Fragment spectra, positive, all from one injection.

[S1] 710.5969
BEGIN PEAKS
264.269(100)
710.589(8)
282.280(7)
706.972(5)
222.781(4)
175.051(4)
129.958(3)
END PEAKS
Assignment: Ion formula probably C42H80NO7+. Another ion of the same compound would help confirm this. Confidence 0.60.
Fragment ions: m/z 710.589 precursor; m/z 282.280 C18H36NO+; m/z 264.269 C18H34N+

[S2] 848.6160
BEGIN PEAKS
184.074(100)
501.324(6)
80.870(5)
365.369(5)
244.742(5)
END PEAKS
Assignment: Ion formula probably C49H87NO8P+. Likely class: Glycerophospholipids. Confidence 0.81.
Fragment ions: m/z 184.074 C5H15NO4P+

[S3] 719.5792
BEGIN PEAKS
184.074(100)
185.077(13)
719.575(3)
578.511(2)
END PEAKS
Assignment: Lipid PC O-32:1 (C40H80NO7P, [M+H]+); chains and positions are not fixed. What was isolated is the M+1 isotope of that ion. Confidence 0.91.

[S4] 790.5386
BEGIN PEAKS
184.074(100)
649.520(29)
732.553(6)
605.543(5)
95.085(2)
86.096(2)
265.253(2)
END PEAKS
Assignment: Ion formula probably C45H77NO8P+. Likely class: Glycerophospholipids. Confidence 0.85.
Fragment ions: m/z 649.520 C43H69O4+; m/z 184.074 C5H15NO4P+

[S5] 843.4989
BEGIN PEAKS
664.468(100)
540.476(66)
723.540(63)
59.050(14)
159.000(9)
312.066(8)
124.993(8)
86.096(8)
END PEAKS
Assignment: Small ions: 86.096 C5H12N+, 59.050 C3H7O+.

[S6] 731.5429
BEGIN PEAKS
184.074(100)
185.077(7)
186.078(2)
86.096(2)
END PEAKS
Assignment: Composition C40H77NO8P+; not identified further. Likely class: Glycerophospholipids. What was isolated is the M+1 isotope of that ion. Confidence 0.97.

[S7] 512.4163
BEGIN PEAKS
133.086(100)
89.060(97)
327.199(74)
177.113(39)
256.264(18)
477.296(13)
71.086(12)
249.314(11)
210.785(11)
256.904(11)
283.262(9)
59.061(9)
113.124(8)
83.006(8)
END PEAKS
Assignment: Ion formula probably C26H58NO8+. This spectrum alone may not be enough to confirm it. Confidence 0.75.
Candidates for C26H54O8 [M+NH4]+, with the chance of each: Dodecylheptaglycol, CCCCCCCCCCCCOCCOCCOCCOCCOCCOCCOCCO: 0.44; not listed: 0.56
Fragment ions: m/z 256.264 C16H34NO+; m/z 177.113 C8H17O4+; m/z 133.086 C6H13O3+; m/z 89.060 C4H9O2+; m/z 71.086 C5H11+

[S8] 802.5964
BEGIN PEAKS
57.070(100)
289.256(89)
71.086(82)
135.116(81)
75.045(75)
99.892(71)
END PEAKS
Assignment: Ion formula probably C44H85NO9P+.
Fragment ions: m/z 135.116 C10H15+; m/z 75.045 C3H7O2+; m/z 71.086 C5H11+; m/z 57.070 C4H9+

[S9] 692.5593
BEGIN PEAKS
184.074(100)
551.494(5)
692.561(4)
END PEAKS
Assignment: Probably PC O-30:0, C38H78NO7P, as [M+H]+. Confidence 0.72.
Fragment ions: m/z 692.561 precursor; m/z 184.074 C5H15NO4P+

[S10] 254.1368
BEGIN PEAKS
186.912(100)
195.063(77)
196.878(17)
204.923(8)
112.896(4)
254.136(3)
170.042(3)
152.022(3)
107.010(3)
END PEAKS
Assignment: Ion C11H21NNaO4+, likely [M+Na]+ of C11H21NO4; structure open.

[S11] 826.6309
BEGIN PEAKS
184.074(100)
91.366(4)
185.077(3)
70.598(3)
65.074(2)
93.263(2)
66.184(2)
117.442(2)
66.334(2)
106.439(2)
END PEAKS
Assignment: Ion C47H89NO8P+, likely [M+H]+ of C47H88NO8P; structure open. Confidence 0.81.
Fragment ions: m/z 184.074 C5H15NO4P+

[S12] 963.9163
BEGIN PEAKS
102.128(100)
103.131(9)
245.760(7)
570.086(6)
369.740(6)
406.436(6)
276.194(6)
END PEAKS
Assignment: Ion formula probably C61H120NO6+. What was isolated is the M+1 isotope of that ion. Confidence 0.70.

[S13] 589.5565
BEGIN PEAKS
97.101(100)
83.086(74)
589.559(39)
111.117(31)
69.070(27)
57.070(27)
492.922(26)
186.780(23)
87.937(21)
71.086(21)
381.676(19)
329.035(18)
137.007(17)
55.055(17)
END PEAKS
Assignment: Ion formula probably C39H73O3+. Confidence 0.78.
Fragment ions: m/z 589.559 precursor; m/z 111.117 C8H15+; m/z 97.101 C7H13+; m/z 83.086 C6H11+; m/z 71.086 C5H11+; m/z 69.070 C5H9+; m/z 57.070 C4H9+; m/z 55.055 C4H7+

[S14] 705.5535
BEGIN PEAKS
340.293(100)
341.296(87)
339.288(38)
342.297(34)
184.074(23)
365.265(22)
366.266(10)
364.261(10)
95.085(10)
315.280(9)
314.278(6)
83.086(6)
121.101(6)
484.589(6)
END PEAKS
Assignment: Ion formula probably C38H78N2O7P+. Confidence 0.58.
Fragment ions: m/z 364.261 C18H39NO4P+; m/z 341.296 C23H37N2+; m/z 339.288 C21H39O3+; m/z 315.280 C21H35N2+; m/z 184.074 C5H15NO4P+; m/z 121.101 C9H13+; m/z 95.085 C7H11+; m/z 83.086 C6H11+

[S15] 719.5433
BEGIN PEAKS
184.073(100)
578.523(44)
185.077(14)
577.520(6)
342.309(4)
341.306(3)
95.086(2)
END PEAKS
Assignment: Composition C39H77NO8P+; not identified further. Likely class: Glycerophospholipids. What was isolated is the M+1 isotope of that ion. Confidence 0.91.

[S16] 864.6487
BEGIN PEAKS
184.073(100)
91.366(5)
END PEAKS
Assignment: Ion C50H91NO8P+, likely [M+H]+ of C50H90NO8P; structure open. Likely class: Glycerophospholipids. This scan alone may not settle the call. Confidence 0.82.
Fragment ions: m/z 184.073 C5H15NO4P+

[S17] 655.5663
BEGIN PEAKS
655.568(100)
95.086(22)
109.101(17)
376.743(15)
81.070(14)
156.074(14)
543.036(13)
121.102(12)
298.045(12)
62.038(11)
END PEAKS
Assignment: Ion formula probably C43H75O4+. Confidence 0.79.
Fragment ions: m/z 655.568 precursor; m/z 121.102 C9H13+; m/z 109.101 C8H13+; m/z 95.086 C7H11+; m/z 81.070 C6H9+

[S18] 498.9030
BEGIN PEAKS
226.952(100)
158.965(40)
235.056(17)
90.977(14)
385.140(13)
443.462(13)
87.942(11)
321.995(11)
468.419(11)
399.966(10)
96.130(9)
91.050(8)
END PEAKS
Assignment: Likely inorganic or metal-containing ion. Confidence 0.80.

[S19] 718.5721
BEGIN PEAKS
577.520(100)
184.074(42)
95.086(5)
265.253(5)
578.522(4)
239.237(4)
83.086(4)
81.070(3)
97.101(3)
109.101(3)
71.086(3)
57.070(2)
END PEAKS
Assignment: Probably PC O-32:1, C40H80NO7P, as [M+H]+. This scan alone may not settle the call. Confidence 0.77.
Fragment ions: m/z 577.520 C37H69O4+; m/z 265.253 C18H33O+; m/z 184.074 C5H15NO4P+; m/z 95.086 C7H11+

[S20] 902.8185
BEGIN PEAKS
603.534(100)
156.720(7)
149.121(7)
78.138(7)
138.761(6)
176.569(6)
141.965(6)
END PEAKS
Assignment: Ion C57H108NO6+, likely [M+NH4]+ of C57H104O6; structure open. Likely class: Glycerolipids. Confidence 0.96.
Fragment ions: m/z 603.534 C39H71O4+

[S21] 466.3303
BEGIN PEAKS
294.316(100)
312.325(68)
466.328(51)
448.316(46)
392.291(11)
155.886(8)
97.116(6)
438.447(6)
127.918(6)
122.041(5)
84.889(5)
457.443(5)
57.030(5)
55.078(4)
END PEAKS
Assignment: Ion formula probably C23H49NO6P+. This spectrum alone may not be enough to confirm it. Confidence 0.74.
Fragment ions: m/z 466.328 precursor; m/z 392.291 C20H43NO4P+ loss of C3H6O2; m/z 312.325 C20H42NO+; m/z 294.316 C20H40N+

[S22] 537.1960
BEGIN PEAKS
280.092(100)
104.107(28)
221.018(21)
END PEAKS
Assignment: Composition C16H40N2NaO12P2+; not identified further. Likely class: Glycerophospholipids. Confidence 0.97.
Fragment ions: m/z 280.092 C8H20NNaO6P+; m/z 104.107 C5H14NO+

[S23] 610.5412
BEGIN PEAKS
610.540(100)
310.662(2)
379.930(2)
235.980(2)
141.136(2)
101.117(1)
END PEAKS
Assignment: Likely inorganic or metal-containing ion. Confidence 0.65.

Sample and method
Species: Homo sapiens
MS platform: Thermo Q Exactive Orbitrap
Preparation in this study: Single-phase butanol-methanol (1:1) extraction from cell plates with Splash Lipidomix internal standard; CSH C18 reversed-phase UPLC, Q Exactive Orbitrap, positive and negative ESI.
Material: LNCaP AI cells
Method: positive polarity, reversed-phase C18
Strain: LNCaP AI
Extract: butanol-methanol (1:1)
This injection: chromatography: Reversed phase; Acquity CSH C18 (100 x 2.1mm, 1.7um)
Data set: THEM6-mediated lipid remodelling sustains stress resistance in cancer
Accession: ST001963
